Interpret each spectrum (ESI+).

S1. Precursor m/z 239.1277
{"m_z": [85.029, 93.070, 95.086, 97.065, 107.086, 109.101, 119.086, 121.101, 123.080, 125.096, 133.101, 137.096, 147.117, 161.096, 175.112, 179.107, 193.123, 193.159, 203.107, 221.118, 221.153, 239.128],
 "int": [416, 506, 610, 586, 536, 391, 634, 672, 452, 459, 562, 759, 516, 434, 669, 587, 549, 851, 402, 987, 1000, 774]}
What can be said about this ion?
Ion formula C13H19O4+; adduct and structure open. Estimated probability 1.00. It comes off at 6.3 min.
Assigned peaks: 85.029 C4H5O2+; 93.070 C7H9+; 95.086 C7H11+; 97.065 C6H9O+; 107.086 C8H11+; 109.101 C8H13+; 119.086 C9H11+; 121.101 C9H13+; 123.080 C8H11O+; 125.096 C8H13O+; 133.101 C10H13+; 137.096 C9H13O+; 147.117 C11H15+ (loss of C2H4O4); 161.096 C11H13O+ (loss of C2H6O3); 175.112 C12H15O+ (loss of CH2O2 + H2O); 179.107 C11H15O2+ (loss of C2H4O2); 193.123 C12H17O2+ (loss of CH2O2); 203.107 C13H15O2+ (loss of 2 H2O); 221.118 C13H17O3+ (loss of H2O); 239.128 precursor

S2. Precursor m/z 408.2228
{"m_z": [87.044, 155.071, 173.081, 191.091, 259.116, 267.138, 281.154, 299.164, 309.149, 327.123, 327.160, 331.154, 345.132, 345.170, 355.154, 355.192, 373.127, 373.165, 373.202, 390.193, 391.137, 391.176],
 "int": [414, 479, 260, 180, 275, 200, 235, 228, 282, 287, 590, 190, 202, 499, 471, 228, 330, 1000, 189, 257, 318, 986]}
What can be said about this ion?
Ion formula C18H34NO9+; adduct and structure open. This scan alone may not settle the call. Some main peaks are unassigned, so the spectrum may be mixed. It comes off at 6.3 min.

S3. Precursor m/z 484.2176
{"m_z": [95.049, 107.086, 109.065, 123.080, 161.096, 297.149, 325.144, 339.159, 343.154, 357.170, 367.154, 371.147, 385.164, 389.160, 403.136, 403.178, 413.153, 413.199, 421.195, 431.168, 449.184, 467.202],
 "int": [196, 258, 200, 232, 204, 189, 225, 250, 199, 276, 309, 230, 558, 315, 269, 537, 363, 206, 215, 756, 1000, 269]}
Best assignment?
Ion formula C23H34NO10+; adduct and structure open. Estimated probability 0.95. It comes off at 5.6 min.
Assigned peaks: 95.049 C6H7O+; 107.086 C8H11+; 109.065 C7H9O+; 123.080 C8H11O+; 161.096 C11H13O+; 325.144 C20H21O4+; 339.159 C21H23O4+; 343.154 C20H23O5+; 357.170 C21H25O5+; 367.154 C22H23O5+; 385.164 C22H25O6+ (loss of CH9NO4); 389.160 C21H25O7+ (loss of C2H9NO3); 421.195 C18H31NO10+•

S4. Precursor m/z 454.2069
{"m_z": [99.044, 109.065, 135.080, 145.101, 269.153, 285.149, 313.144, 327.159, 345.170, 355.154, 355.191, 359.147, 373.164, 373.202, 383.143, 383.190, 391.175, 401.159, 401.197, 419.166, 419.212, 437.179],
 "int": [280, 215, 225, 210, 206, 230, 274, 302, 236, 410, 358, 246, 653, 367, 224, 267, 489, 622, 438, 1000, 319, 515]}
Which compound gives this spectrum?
Ion C22H32NO9+, likely [M+NH4]+ of C22H28O9; structure open. Estimated probability 0.96. It comes off at 6.3 min.
Assigned peaks: 99.044 C5H7O2+; 109.065 C7H9O+; 135.080 C9H11O+; 145.101 C11H13+; 269.153 C18H21O2+; 285.149 C18H21O3+; 313.144 C19H21O4+; 327.159 C20H23O4+; 345.170 C20H25O5+; 355.154 C21H23O5+ (loss of CH9NO4); 373.164 C21H25O6+ (loss of CH7NO3); 391.175 C21H27O7+ (loss of CH5NO2); 401.159 C22H25O7+ (loss of 2 H2O + NH3)

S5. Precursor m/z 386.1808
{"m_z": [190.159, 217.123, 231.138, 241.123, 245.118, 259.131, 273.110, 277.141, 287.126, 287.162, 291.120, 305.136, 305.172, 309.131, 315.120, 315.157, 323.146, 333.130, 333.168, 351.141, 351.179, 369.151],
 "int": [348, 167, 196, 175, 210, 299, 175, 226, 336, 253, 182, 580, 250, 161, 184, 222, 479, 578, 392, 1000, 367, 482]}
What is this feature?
Ion formula C18H28NO8+; adduct and structure open. This scan alone may not settle the call. It comes off at 5.7 min.

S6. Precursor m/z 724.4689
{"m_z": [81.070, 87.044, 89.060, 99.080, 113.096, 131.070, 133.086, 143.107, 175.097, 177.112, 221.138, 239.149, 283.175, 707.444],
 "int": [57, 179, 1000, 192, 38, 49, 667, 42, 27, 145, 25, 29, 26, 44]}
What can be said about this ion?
Ion formula probably C32H70NO16+. Estimated probability 0.59. It comes off at 5.8 min.
Assigned peaks: 81.070 C6H9+; 87.044 C4H7O2+; 89.060 C4H9O2+; 99.080 C6H11O+; 131.070 C6H11O3+; 133.086 C6H13O3+; 143.107 C8H15O2+; 177.112 C8H17O4+; 707.444 C32H67O16+ (loss of NH3)
Candidates for C32H66O16 [M+NH4]+, with the chance of each: OCCOCCOCCOCCOCCOCCOCCOCCCCOCCOCCOCCOCCOCCOCCOCCO (in silico): 11%; CCOCCOCCOCCOCCOCCOCCOCCOCCOCCOCCOCCOCCOCCOCCOCCO: 4%; other: 85%

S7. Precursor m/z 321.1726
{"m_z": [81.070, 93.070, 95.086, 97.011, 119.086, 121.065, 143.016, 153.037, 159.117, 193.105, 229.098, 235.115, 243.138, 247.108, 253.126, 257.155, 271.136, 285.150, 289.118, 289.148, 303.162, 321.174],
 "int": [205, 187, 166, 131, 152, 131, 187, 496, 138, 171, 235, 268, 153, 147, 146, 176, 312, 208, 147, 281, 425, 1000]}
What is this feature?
Neutral losses: H2O to 303.162. Formula candidates: C15H29O5S+ (score 0.52, explains 67%). Top candidate: [M+H]+ of C15H28O5S. Under C15H29O5S+: fragments: 303.162 C15H27O4S+, 271.136 C14H23O3S+, 253.126 C14H21O2S+, 235.115 C14H19OS+, 193.105 C12H17S+, 159.117 C12H15+, 153.037 C8H9OS+, 143.016 C6H7O2S+, 121.065 C8H9O+, 119.086 C9H11+, 97.011 C5H5S+, 95.086 C7H11+, 93.070 C7H9+, 81.070 C6H9+. It comes off at 6.1 min.

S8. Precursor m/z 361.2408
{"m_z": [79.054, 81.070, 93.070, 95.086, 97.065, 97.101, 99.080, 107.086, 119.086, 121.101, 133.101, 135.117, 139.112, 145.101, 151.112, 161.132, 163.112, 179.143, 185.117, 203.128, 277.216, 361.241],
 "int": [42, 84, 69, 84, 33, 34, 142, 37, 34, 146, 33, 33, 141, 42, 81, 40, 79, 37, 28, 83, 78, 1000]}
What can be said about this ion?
Formula candidates: C19H37O4S+ (score 0.56, explains 100%). Top candidate: [M+H]+ of C19H36O4S. Under C19H37O4S+: fragment formulas: 277.216 C18H29O2+, 203.128 C10H19O4+, 185.117 C10H17O3+, 179.143 C12H19O+, 163.112 C11H15O+, 161.132 C12H17+, 151.112 C10H15O+, 145.101 C11H13+, 139.112 C9H15O+, 135.117 C10H15+, 133.101 C10H13+, 121.101 C9H13+, 119.086 C9H11+, 107.086 C8H11+, 99.080 C6H11O+, 97.101 C7H13+, 97.065 C6H9O+, 95.086 C7H11+, 93.070 C7H9+, 81.070 C6H9+, 79.054 C6H7+. It comes off at 6.1 min.

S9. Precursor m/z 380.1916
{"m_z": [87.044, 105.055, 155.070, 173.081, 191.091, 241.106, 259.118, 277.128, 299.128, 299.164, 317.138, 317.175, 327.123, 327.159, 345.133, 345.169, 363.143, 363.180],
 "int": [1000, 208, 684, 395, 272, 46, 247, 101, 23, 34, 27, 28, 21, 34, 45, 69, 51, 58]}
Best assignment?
Likely CC(O)CC(=O)OC(C)CC(=O)OC(C)CC(=O)OC(C)CC(=O)O (C16H26O9, [M+NH4]+). Estimated probability 0.71. It comes off at 6.2 min.
Assigned peaks: 87.044 C4H7O2+; 105.055 C4H9O3+; 155.070 C8H11O3+; 173.081 C8H13O4+; 191.091 C8H15O5+; 259.118 C12H19O6+; 277.128 C12H21O7+
Candidates for C16H26O9 [M+NH4]+, with the chance of each: CC(O)CC(=O)OC(C)CC(=O)OC(C)CC(=O)OC(C)CC(=O)O: 71%; other: 29%

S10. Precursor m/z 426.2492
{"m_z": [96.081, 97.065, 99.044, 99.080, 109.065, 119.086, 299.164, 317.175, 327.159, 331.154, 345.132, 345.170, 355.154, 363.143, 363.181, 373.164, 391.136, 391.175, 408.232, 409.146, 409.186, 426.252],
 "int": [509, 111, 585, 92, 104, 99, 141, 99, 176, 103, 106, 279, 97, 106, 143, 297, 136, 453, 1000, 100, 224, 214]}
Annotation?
Ion formula probably C22H36NO7+. This scan alone may not settle the call. Some main peaks are unassigned, so the spectrum may be mixed. It comes off at 6.2 min.

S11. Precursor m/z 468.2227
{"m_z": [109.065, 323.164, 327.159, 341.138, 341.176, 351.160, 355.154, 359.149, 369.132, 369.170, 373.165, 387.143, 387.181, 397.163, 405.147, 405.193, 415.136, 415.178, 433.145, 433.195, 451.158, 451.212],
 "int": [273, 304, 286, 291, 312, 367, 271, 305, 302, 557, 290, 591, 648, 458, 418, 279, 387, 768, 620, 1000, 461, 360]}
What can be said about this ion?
Ion C23H34NO9+, likely [M+NH4]+ of C23H30O9; structure open. Estimated probability 0.92. It comes off at 5.7 min.
Assigned peaks: 109.065 C7H9O+; 323.164 C21H23O3+; 327.159 C20H23O4+; 341.138 C20H21O5+; 341.176 C21H25O4+; 351.160 C22H23O4+; 355.154 C21H23O5+; 359.149 C20H23O6+; 369.132 C21H21O6+ (loss of C2H13NO3); 369.170 C22H25O5+ (loss of CH9NO4); 373.165 C21H25O6+ (loss of C2H9NO3); 387.143 C21H23O7+ (loss of C2H11NO2); 387.181 C22H27O6+ (loss of CH7NO3)

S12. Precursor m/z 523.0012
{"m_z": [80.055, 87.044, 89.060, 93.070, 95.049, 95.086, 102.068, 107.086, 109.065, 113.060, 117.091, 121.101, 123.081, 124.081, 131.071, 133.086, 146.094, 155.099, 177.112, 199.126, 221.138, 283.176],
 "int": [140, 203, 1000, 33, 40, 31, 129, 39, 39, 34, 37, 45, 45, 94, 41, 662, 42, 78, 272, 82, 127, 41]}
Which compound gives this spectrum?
Small ions: 133.086 C6H13O3+, 89.060 C4H9O2+, 87.044 C4H7O2+. It comes off at 6.3 min.

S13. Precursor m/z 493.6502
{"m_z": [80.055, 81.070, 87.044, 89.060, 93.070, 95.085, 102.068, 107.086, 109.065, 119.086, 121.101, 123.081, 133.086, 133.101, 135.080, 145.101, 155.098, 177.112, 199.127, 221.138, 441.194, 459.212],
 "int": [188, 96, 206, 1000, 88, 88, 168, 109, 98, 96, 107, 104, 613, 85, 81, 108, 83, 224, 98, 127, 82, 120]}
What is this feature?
Small ions: 145.101 C11H13+, 135.080 C9H11O+, 133.101 C10H13+, 133.086 C6H13O3+, 123.081 C8H11O+, 121.101 C9H13+, 119.086 C9H11+, 109.065 C7H9O+, 107.086 C8H11+, 95.085 C7H11+, 93.070 C7H9+, 89.060 C4H9O2+, 87.044 C4H7O2+, 81.070 C6H9+. It comes off at 6.3 min.

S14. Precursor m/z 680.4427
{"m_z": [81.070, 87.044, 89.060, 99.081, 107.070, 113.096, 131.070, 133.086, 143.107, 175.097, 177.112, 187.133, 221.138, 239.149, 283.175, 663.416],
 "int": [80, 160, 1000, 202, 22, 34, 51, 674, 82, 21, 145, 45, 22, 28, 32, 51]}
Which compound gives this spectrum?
[M+NH4]+ of C30H62O15; a weak lead is OCCOCCOCCOCCOCCOCCOCCCCOCCOCCOCCOCCOCCOCCOCCO or something close to it. Estimated probability 0.52. It comes off at 5.7 min.
Assigned peaks: 81.070 C6H9+; 87.044 C4H7O2+; 89.060 C4H9O2+; 99.081 C6H11O+; 131.070 C6H11O3+; 133.086 C6H13O3+; 143.107 C8H15O2+; 177.112 C8H17O4+; 187.133 C10H19O3+; 663.416 C30H63O15+ (loss of NH3)
Candidates for C30H62O15 [M+NH4]+, with the chance of each: CCOCCOCCOCCOCCOCCOCCOCCOCCOCCOCCOCCOCCOCCOCCO: 30%; OCCOCCOCCOCCOCCOCCOCCCCOCCOCCOCCOCCOCCOCCOCCO: 17%; other: 53%

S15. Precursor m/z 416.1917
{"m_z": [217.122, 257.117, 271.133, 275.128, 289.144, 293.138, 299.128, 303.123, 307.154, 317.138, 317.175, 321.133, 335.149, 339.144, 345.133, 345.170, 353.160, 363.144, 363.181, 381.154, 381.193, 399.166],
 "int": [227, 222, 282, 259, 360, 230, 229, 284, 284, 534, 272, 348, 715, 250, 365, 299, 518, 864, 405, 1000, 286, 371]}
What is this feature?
Ion C19H30NO9+, likely [M+NH4]+ of C19H26O9; structure open. Estimated probability 0.90. It comes off at 5.6 min.
Assigned peaks: 217.122 C14H17O2+; 257.117 C16H17O3+; 271.133 C17H19O3+; 275.128 C16H19O4+; 289.144 C17H21O4+; 293.138 C16H21O5+; 299.128 C18H19O4+; 303.123 C17H19O5+; 307.154 C17H23O5+; 317.138 C18H21O5+ (loss of CH9NO4); 321.133 C17H21O6+ (loss of C2H9NO3); 335.149 C18H23O6+ (loss of CH7NO3); 339.144 C17H23O7+ (loss of C2H7NO2); 345.133 C19H21O6+ (loss of H9NO3); 353.160 C18H25O7+ (loss of CH5NO2); 363.144 C19H23O7+ (loss of 2 H2O + NH3); 381.154 C19H25O8+ (loss of H2O + NH3); 399.166 C19H27O9+ (loss of NH3)

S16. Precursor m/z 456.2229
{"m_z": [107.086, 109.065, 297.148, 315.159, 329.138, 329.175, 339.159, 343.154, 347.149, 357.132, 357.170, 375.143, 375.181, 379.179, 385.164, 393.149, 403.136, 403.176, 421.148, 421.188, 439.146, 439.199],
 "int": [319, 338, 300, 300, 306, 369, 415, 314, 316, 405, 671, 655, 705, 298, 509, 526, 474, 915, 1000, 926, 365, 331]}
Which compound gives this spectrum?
Ion C22H34NO9+, likely [M+NH4]+ of C22H30O9; structure open. Estimated probability 0.95. It comes off at 5.8 min.
Assigned peaks: 107.086 C8H11+; 109.065 C7H9O+; 297.148 C19H21O3+; 315.159 C19H23O4+; 329.138 C19H21O5+; 329.175 C20H25O4+; 339.159 C21H23O4+; 343.154 C20H23O5+; 347.149 C19H23O6+; 357.170 C21H25O5+ (loss of CH9NO4); 375.143 C20H23O7+ (loss of C2H11NO2); 375.181 C21H27O6+ (loss of CH7NO3); 385.164 C22H25O6+ (loss of H9NO3); 403.176 C22H27O7+ (loss of 2 H2O + NH3)

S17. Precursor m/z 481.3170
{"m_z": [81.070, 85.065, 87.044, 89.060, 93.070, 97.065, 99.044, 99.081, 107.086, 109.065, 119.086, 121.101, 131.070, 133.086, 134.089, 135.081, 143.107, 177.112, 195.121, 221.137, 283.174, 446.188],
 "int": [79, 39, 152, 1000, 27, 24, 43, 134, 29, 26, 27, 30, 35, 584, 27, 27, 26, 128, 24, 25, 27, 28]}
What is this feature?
Small ions: 133.086 C6H13O3+, 99.081 C6H11O+, 89.060 C4H9O2+, 87.044 C4H7O2+, 81.070 C6H9+. Formula candidates: C27H45O7+ (score 0.47, explains 88%). It comes off at 6.2 min.

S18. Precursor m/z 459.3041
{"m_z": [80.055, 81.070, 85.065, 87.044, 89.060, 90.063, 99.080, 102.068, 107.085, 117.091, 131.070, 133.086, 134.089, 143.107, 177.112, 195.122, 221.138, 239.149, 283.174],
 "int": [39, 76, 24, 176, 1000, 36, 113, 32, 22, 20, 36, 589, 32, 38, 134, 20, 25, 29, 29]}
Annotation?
Small ions: 133.086 C6H13O3+, 99.080 C6H11O+, 89.060 C4H9O2+, 87.044 C4H7O2+, 81.070 C6H9+. It comes off at 6.1 min.

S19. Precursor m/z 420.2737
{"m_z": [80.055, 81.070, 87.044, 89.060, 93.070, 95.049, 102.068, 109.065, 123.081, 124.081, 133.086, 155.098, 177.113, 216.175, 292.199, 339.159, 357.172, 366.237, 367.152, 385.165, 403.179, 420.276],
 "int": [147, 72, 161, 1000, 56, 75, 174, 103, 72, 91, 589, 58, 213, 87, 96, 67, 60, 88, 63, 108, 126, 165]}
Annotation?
Small ions: 133.086 C6H13O3+, 123.081 C8H11O+, 109.065 C7H9O+, 95.049 C6H7O+, 93.070 C7H9+, 89.060 C4H9O2+, 87.044 C4H7O2+, 81.070 C6H9+. Formula candidates: C24H38NO5+ (score 0.13, explains 60%). It comes off at 6.0 min.

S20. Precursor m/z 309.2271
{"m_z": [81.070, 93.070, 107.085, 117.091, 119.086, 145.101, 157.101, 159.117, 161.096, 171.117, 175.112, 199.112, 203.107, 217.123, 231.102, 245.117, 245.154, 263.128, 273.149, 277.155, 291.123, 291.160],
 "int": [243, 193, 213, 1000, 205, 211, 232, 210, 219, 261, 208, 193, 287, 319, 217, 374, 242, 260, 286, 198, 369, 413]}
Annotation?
Ion C15H33O6+, likely [M+H]+ of C15H32O6; structure open. It comes off at 5.7 min.

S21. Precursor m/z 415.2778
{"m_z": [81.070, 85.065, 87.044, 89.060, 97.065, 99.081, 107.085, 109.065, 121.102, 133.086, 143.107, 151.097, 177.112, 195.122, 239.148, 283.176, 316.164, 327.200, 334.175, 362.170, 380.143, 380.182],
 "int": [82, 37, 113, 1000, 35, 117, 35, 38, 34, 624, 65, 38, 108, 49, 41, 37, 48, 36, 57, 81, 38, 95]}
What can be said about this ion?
Small ions: 143.107 C8H15O2+, 133.086 C6H13O3+, 99.081 C6H11O+, 89.060 C4H9O2+, 87.044 C4H7O2+, 81.070 C6H9+. It comes off at 6.1 min.

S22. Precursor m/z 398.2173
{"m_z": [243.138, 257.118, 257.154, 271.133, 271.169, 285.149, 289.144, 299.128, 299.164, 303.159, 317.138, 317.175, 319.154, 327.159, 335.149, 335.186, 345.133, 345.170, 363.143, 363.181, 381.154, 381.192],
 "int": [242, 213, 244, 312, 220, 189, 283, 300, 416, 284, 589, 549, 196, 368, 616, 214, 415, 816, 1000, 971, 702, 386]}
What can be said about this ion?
Ion C20H32NO7+, likely [M+NH4]+ of C20H28O7; structure open. Estimated probability 0.97. It comes off at 6.2 min.
Assigned peaks: 257.154 C17H21O2+; 271.133 C17H19O3+; 271.169 C18H23O2+; 285.149 C18H21O3+; 289.144 C17H21O4+; 299.128 C18H19O4+ (loss of C2H13NO3); 299.164 C19H23O3+ (loss of CH9NO4); 303.159 C18H23O4+ (loss of C2H9NO3); 317.138 C18H21O5+ (loss of C2H11NO2); 317.175 C19H25O4+ (loss of CH7NO3); 319.154 C18H23O5+ (loss of C2H9NO2); 327.159 C20H23O4+ (loss of H9NO3); 335.149 C18H23O6+ (loss of C2H9NO); 335.186 C19H27O5+ (loss of CH5NO2); 345.170 C20H25O5+ (loss of 2 H2O + NH3); 363.181 C20H27O6+ (loss of H2O + NH3)

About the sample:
Source given for the study: environmental samples
MS platform: Q Exactive
Study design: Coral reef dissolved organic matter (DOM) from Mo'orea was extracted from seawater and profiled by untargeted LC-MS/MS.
Method: Q Exactive LC-MS/MS, PPL extract
Setting: coral reef, Mo'orea
Material: seawater DOM (PPL extract)
Study: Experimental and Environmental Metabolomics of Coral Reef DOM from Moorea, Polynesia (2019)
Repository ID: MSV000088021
